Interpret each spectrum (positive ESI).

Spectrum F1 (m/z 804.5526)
**High** 146.9816 [C2H5NaO4P+], 184.0729, 621.4865, 622.4898, 745.4793 [C41H71NaO8P+], 746.4823, 804.5523 [precursor]
**Mid** 86.0981, 599.5040 [C39H67O4+], 623.4932
**Low** 164.9918 [C2H7NaO5P+], 313.2733 [C19H37O3+], 600.5085, 747.4847
Result: A weak lead: PC 36:4, C44H80NO8P, [M+Na]+. Confidence 0.61. RT = 8.9 min

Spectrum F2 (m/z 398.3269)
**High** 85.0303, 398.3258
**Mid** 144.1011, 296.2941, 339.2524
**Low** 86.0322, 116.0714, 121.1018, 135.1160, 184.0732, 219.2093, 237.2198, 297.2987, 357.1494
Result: Composition C23H44NO4+; not identified further. This scan alone may not settle the call. RT = 6.4 min

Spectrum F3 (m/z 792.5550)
**High** 184.0724, 651.5350 [C43H71O4+]
**Mid** 146.9810, 652.5383, 790.5722
**Low** 86.0981, 185.0735, 609.4835 [C33H70O7P+], 653.5432, 695.4670, 731.5016 [C43H72O7P+], 733.4802 [C42H70O8P+], 754.5331, 792.5573 [precursor]
Result: Best ion formula, uncertain: C45H79NO8P+. This scan alone may not settle the call. Confidence 0.87. RT = 9.0 min

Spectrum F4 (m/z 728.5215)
**High** 146.9818 [C2H5NaO4P+], 184.0730, 523.4730 [C33H63O4+], 545.4561, 669.4479 [C35H67NaO8P+], 728.5215 [precursor]
**Mid** 524.4764, 546.4586, 668.4991 [C36H72NNaO6P+], 670.4513
**Low** 86.0982, 164.9922 [C2H7NaO5P+], 542.4897 [C34H65NNaO2+], 544.5065
Result: Ion C38H76NNaO8P+, likely [M+Na]+ of C38H76NO8P; structure open. Confidence 0.75. RT = 8.8 min

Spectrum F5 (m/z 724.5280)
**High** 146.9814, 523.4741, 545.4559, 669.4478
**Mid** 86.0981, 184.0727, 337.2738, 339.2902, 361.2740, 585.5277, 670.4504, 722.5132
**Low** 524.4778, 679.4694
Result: Best ion formula, uncertain: C41H75NO7P+. RT = 9.1 min

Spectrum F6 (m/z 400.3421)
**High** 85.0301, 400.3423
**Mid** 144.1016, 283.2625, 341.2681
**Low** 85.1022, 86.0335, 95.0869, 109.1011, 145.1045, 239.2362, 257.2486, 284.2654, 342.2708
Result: Composition C23H46NO4+; not identified further. This scan alone may not settle the call. RT = 6.8 min

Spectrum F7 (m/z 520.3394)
**High** 184.0727
**Mid** 104.1080, 146.9823, 313.2729 [C19H37O3+], 520.3391 [precursor]
**Low** 86.0984, 124.9999, 185.0775, 314.2755, 337.2760, 339.2905 [C21H39O3+], 459.2493, 502.3304, 518.3243
Result: A weak lead: LPC 18:2, C26H50NO7P, [M+H]+. Confidence 0.54. RT = 6.3 min

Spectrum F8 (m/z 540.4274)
**High** 340.3203 [C21H42NO2+]
**Mid** 123.1167 [C9H15+], 283.2626 [C18H35O2+], 341.3217, 540.4274 [precursor]
**Low** 81.0742, 102.0920 [C5H12NO+], 184.0728, 284.2643, 285.2641, 300.2892, 366.3373 [C23H44NO2+], 367.3366, 422.4044
Result: Ion C31H58NO6+, likely [M+H]+ of C31H57NO6; structure open. Confidence 0.81. RT = 7.3 min.
Ranked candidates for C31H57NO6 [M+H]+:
- CCCCCCCCCCCCCCCC(=O)OCCN1C(C)(C)CC(OC(=O)CCC(=O)O)CC1(C)C (in silico) (0.23)
- something else (0.77)

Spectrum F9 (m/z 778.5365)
**High** 146.9817 [C2H5NaO4P+], 184.0728, 595.4703, 719.4632 [C39H69NaO8P+], 778.5366 [precursor]
**Mid** 573.4891 [C37H65O4+], 596.4741, 720.4670
**Low** 86.0979, 164.9917 [C2H7NaO5P+], 185.0756, 574.4916, 597.4776, 721.4716
Result: Best ion formula, uncertain: C42H78NNaO8P+. Confidence 0.87. RT = 8.3 min

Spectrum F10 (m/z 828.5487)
**High** 184.0728
**Mid** 146.9810 [C2H5NaO4P+], 645.4852, 769.4753 [C43H71NaO8P+], 828.5533 [precursor]
**Low** 86.0975, 124.9997, 185.0759, 207.9974, 623.5082, 646.4902, 647.4905, 770.4833, 826.5861
Result: Best ion formula, uncertain: C46H80NNaO8P+. Class: Glycerophospholipids. Confidence 0.89. RT = 8.2 min

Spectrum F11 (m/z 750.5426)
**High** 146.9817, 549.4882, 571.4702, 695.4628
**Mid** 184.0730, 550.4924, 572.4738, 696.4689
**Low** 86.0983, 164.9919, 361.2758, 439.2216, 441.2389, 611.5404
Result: Composition C43H77NO7P+; not identified further. This scan alone may not settle the call. Some main peaks are unassigned, so the spectrum may be mixed. RT = 9.1 min

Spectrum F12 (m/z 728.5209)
**High** 146.9818 [C2H5NaO4P+], 184.0728, 669.4479 [C35H67NaO8P+], 728.5211 [precursor]
**Mid** 523.4726 [C33H63O4+], 524.4756, 545.4542, 670.4510
**Low** 86.0982, 164.9923 [C2H7NaO5P+], 185.0759, 211.2047, 546.4578, 668.5001
Result: Best ion formula, uncertain: C38H76NNaO8P+. Confidence 0.75. RT = 8.9 min

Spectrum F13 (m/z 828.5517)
**High** 146.9815 [C2H5NaO4P+], 184.0728, 645.4857, 769.4789 [C43H71NaO8P+], 828.5527 [precursor]
**Mid** 646.4891, 647.5000, 770.4826 [C43H72NaO8P+•], 771.4958
**Low** 86.0980, 185.0765, 623.5040, 648.5025, 772.4971
Result: Best ion formula, uncertain: C46H80NNaO8P+. Class: Glycerophospholipids. Confidence 0.89. RT = 8.8 min

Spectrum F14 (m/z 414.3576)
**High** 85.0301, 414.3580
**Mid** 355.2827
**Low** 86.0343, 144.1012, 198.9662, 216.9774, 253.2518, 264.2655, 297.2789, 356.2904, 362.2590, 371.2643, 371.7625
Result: Composition C24H48NO4+; not identified further. This scan alone may not settle the call. RT = 7.1 min

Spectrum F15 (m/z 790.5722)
**High** 184.0728, 651.5359 [C43H71O4+]
**Mid** 146.9816 [C2H5NaO4P+], 652.5377, 731.5005 [C41H73NaO7P+], 790.5738 [precursor]
**Low** 164.0084 [C2H8NNaO4P+], 185.0753, 653.5443, 695.4674, 732.5076, 733.4879, 754.5377, 780.5506
Result: Best ion formula, uncertain: C44H82NNaO7P+. This ion alone may not settle the call. Confidence 0.84. RT = 9.1 min

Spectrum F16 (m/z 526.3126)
**High** 341.3045 [C21H41O3+]
**Mid** 184.0717, 339.2890 [C21H39O3+], 342.3084
**Low** 71.0882, 95.0899, 104.1079 [C5H14NO+], 123.1152, 155.0121, 264.2649, 285.2783 [C18H37O2+], 303.2877, 340.2978, 354.2956
Result: Composition C24H49NO9P+; not identified further. This scan alone may not settle the call. Confidence 0.98. RT = 6.8 min

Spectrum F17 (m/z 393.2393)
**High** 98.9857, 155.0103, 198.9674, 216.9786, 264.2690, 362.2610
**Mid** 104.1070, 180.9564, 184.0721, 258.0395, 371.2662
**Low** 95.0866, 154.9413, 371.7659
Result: Best ion formula, uncertain: C19H38O6P+. Some main peaks are unassigned, so the spectrum may be mixed. RT = 7.2 min

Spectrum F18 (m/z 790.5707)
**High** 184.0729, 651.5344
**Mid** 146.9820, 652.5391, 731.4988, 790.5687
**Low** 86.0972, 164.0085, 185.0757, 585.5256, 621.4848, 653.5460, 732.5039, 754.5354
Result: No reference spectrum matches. No confident formula. Mass differences fit C3H9N to 731.4988. By mass alone: 86.0972 C5H12N+. RT = 9.1 min

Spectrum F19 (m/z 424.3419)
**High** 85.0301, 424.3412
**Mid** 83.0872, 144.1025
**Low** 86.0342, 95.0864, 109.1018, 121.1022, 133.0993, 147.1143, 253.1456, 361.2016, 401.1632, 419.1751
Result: Composition C25H46NO4+; not identified further. This scan alone may not settle the call. RT = 6.6 min

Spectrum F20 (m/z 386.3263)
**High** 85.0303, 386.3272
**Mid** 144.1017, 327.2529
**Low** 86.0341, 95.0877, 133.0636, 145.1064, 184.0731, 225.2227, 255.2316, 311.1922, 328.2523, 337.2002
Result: Best ion formula, uncertain: C22H44NO4+. This scan alone may not settle the call. Some main peaks are unassigned, so the spectrum may be mixed. RT = 6.5 min

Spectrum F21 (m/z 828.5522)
**High** 184.0731
**Mid** 146.9814 [C2H5NaO4P+], 645.4871, 646.4898, 769.4783 [C43H71NaO8P+], 770.4835 [C43H72NaO8P+•], 828.5527 [precursor]
**Low** 86.0985, 185.0759, 623.4998, 624.5037, 647.4919, 771.4819, 826.5898
Result: Best ion formula, uncertain: C46H80NNaO8P+. Class: Glycerophospholipids. Confidence 0.89. RT = 8.2 min

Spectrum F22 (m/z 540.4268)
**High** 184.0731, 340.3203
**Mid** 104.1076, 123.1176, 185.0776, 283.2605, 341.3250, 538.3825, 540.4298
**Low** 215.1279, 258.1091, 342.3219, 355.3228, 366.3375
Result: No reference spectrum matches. No confident formula. By mass alone: 123.1176 C9H15+, 104.1076 C5H14NO+. Commonly read as 104.1076 (choline), though other structures fit. RT = 7.4 min

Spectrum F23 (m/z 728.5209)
**High** 146.9816 [C2H5NaO4P+], 184.0731, 523.4724 [C33H63O4+], 545.4552, 669.4479 [C35H67NaO8P+], 728.5207 [precursor]
**Mid** 362.2762, 524.4753, 542.4933, 544.5068, 546.4573, 666.4868, 668.5000, 670.4500
Result: Ion C38H76NNaO8P+, likely [M+Na]+ of C38H76NO8P; structure open. Confidence 0.71. RT = 8.8 min

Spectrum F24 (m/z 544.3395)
**High** 184.0730
**Mid** 104.1080, 483.2463, 544.3406 [precursor]
**Low** 86.0984, 124.9995 [C2H6O4P+], 146.9830, 185.0767, 258.1073, 337.2704, 361.2762, 484.2555, 485.2000, 526.3322
Result: Likely the lipid LPC 20:4 (C28H50NO7P, [M+H]+). Confidence 0.73. RT = 6.3 min

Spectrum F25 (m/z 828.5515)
**High** 146.9815 [C2H5NaO4P+], 184.0727, 645.4868, 646.4885, 769.4784 [C43H71NaO8P+], 770.4819 [C43H72NaO8P+•], 828.5521 [precursor]
**Mid** 623.5030
**Low** 86.0979, 164.9916, 624.5076, 647.4933, 771.4920 [C43H73NaO8P+], 826.5937
Result: Best ion formula, uncertain: C46H80NNaO8P+. Confidence 0.89. RT = 8.3 min

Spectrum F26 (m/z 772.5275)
**High** 164.0083 [C2H8NNaO4P+], 184.0723, 772.5261 [precursor]
**Mid** 120.9660, 146.9814 [C2H5NaO4P+], 385.2736 [C25H37O3+], 387.2889 [C25H39O3+], 595.4708, 719.4631, 729.4847 [C41H71NaO7P+], 730.4866 [C41H72NaO7P+•], 769.4896
**Low** 573.4889 [C37H65O4+], 631.5068
Result: Best ion formula, uncertain: C43H76NNaO7P+. This ion alone may not settle the call. Confidence 0.86. RT = 8.5 min

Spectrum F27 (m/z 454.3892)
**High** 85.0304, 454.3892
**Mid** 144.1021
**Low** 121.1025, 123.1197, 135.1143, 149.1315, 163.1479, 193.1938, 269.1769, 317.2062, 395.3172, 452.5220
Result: Composition C27H52NO4+; not identified further. This scan alone may not settle the call. RT = 7.6 min

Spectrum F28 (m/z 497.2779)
**High** 371.2629 [C21H39O3S+], 497.2791 [precursor]
**Mid** 184.0728, 264.2660, 362.2592, 371.7661, 380.2719 [C21H38N3OS+], 441.2150 [C20H33N4O5S+]
**Low** 180.9575, 198.9652, 216.9801, 258.0440 [C10H12NO5S+], 362.7642, 442.2224 [C20H34N4O5S+•]
Result: [M+H]+ of C24H40N4O5S; best candidate, uncertain: Cc1c(C)c(S(=O)(=O)NC(N)=NCCCC(N)C(=O)OC(C)(C)C)c(C)c2c1OC(C)(C)CC2. This scan alone may not settle the call. Confidence 0.52. RT = 7.8 min.
Ranked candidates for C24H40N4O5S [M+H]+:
- Cc1c(C)c(S(=O)(=O)NC(N)=NCCCC(N)C(=O)OC(C)(C)C)c(C)c2c1OC(C)(C)CC2 (0.52)
- something else (0.48)

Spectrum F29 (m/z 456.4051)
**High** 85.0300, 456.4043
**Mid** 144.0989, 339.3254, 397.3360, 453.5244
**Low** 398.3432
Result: Composition C27H54NO4+; not identified further. This scan alone may not settle the call. RT = 8.1 min

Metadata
Sample origin: Mus musculus
Acquired on: impact
Preparation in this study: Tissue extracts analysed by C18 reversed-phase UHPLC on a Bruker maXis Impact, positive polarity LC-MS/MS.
Method: C18 RP-UHPLC positive maXis Impact
Material: cervix
